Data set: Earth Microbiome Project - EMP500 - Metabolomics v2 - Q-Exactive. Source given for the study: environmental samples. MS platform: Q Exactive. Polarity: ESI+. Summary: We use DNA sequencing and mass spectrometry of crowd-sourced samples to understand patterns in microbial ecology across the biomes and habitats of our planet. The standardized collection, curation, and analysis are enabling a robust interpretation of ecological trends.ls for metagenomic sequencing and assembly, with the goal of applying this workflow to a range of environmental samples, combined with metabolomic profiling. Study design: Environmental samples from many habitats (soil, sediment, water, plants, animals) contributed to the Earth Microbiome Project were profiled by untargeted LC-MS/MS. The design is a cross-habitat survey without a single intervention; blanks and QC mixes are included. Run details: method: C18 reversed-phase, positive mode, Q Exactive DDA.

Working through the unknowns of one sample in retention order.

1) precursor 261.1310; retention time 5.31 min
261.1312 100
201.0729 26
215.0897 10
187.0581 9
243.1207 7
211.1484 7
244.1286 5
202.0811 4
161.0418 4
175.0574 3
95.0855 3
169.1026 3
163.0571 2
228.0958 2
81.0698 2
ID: Precursor loses H2O to 243.1207, C2H6O to 215.0897. Tentative composition C16H21OS+. Estimated probability 0.81.

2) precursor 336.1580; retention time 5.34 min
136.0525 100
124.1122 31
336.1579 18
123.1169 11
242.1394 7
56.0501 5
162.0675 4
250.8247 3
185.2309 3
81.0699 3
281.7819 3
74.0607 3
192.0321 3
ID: Tentative composition C15H27ClNO5+. Estimated probability 0.50.
Chance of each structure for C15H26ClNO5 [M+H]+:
  CC1(C)CC(OC(=O)CCC(=O)O)CC(C)(C)N1OCCCl (in silico) 15%
  other 85%

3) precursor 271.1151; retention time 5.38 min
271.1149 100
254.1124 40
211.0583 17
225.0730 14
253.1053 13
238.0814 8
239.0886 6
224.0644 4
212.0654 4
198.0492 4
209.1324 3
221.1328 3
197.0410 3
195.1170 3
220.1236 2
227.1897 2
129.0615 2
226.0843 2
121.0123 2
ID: Precursor loses H2O to 253.1053, CH4O to 239.0886, C2H6O to 225.0730. Tentative composition C17H19OS+. Estimated probability 0.65.

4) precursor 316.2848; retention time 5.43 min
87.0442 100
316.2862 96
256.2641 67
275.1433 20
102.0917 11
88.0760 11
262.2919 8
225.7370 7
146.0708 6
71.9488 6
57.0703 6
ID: Precursor loses C2H4O2 to 256.2641. [M+H]+ of C18H37NO3; a weak lead is 2-[dodecyl(2-hydroxyethyl)amino]ethyl acetate, CCCCCCCCCCCCN(CCO)CCOC(C)=O or something close to it. Estimated probability 0.51.
Chance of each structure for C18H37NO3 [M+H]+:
  2-[dodecyl(2-hydroxyethyl)amino]ethyl acetate, CCCCCCCCCCCCN(CCO)CCOC(C)=O 34%
  other 66%

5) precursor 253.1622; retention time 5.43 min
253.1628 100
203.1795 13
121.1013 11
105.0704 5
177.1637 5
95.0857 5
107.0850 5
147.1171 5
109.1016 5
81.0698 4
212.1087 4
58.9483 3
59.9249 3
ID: Tentative composition C15H25OS+. Estimated probability 0.73.

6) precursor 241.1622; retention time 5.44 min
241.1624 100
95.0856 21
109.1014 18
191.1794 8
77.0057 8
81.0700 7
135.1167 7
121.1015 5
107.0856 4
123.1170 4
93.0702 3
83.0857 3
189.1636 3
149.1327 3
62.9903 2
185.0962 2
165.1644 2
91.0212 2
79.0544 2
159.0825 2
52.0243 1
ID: C14H25OS+; most likely C14H24OS as [M+H]+. No structure assigned. Estimated probability 0.87.

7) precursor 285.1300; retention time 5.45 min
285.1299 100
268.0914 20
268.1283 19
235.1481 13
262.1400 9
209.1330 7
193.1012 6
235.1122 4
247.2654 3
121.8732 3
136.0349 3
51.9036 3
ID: Ranked ion formulas (unconfirmed): C18H21OS+ (score 0.20, explains 67%).

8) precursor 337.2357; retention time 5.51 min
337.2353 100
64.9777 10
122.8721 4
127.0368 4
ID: Tentative composition C18H34NaO4+. This scan alone may not settle the call.
